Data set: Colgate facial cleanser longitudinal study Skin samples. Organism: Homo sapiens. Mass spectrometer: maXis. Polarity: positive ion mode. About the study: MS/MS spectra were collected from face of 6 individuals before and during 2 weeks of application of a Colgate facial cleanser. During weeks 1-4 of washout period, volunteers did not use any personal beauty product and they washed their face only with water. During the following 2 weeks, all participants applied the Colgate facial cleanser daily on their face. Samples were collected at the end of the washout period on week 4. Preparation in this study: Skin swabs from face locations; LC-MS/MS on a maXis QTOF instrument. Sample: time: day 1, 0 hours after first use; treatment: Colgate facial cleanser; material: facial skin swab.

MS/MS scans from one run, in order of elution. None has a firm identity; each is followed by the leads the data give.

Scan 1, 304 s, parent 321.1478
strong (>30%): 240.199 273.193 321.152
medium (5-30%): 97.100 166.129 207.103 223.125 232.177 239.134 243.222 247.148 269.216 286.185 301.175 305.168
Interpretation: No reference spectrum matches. No formula scored well. Losses from the precursor: C2H2O3 to 247.148. Small ions: 97.100 C7H13+.

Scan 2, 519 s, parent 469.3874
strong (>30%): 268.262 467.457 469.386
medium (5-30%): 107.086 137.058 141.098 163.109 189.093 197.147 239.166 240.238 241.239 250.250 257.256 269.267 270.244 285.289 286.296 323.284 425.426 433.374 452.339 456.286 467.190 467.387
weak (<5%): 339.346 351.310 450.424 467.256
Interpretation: Best ion formula, uncertain: C26H54NaO5+. Another ion of the same compound would help confirm this.

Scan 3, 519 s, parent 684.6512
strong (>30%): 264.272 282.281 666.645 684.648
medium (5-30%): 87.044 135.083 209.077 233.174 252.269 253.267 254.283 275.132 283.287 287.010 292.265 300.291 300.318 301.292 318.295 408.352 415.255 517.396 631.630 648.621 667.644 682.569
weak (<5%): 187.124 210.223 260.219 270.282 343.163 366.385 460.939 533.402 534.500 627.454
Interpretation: Composition C42H86NO5+; not identified further.

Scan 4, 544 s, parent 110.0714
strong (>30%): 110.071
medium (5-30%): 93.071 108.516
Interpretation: Best ion formula, uncertain: C5H8N3+. A better scan would help confirm this.

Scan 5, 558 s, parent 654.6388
strong (>30%): 309.278 [C20H37O2+] 654.640 [precursor]
medium (5-30%): 103.074 [C5H11O2+] 151.150 153.093 173.165 203.127 [C10H19O4+] 211.241 [C15H31+] 231.218 236.240 238.236 249.179 250.254 [C17H32N+] 264.267 [C18H34N+] 265.276 267.229 [C17H31O2+] 268.270 270.273 279.271 281.246 [C18H33O2+] 283.281 286.274 [C17H36NO2+] 295.257 296.274 297.269 308.073 310.288 314.307 [C19H40NO2+] 368.386 [C24H50NO+] 371.385 [C24H51O2+] 445.343 467.364 634.603 635.587 636.623 [C41H82NO3+] 637.654
Interpretation: Best ion formula, uncertain: C41H84NO4+. Confidence 0.58.

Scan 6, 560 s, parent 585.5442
strong (>30%): 283.264 [C18H35O2+]
medium (5-30%): 255.230 [C16H31O2+] 269.248 [C17H33O2+] 270.253 284.268
weak (<5%): 585.539 [precursor]
Interpretation: Best ion formula, uncertain: C36H73O5+. Confidence 0.83.

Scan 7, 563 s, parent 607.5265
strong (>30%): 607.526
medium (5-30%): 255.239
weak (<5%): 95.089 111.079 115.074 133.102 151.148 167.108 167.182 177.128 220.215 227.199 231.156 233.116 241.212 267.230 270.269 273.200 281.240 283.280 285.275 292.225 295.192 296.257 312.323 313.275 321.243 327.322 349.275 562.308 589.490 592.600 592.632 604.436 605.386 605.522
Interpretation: Best ion formula, uncertain: C36H72NaO5+. Another ion of the same compound would help confirm this.

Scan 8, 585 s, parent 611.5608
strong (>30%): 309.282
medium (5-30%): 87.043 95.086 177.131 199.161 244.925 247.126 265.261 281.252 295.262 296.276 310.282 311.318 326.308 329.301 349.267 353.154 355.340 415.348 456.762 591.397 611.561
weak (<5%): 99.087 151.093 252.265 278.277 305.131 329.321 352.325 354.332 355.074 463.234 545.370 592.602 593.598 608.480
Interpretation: Best ion formula, uncertain: C38H75O5+.

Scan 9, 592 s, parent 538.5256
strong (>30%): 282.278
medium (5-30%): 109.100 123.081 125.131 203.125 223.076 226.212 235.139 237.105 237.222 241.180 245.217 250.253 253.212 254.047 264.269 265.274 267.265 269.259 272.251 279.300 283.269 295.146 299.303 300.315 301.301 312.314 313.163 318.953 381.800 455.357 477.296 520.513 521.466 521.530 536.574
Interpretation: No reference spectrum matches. No formula scored well. Small ions: 125.131 C9H17+, 123.081 C8H11O+.
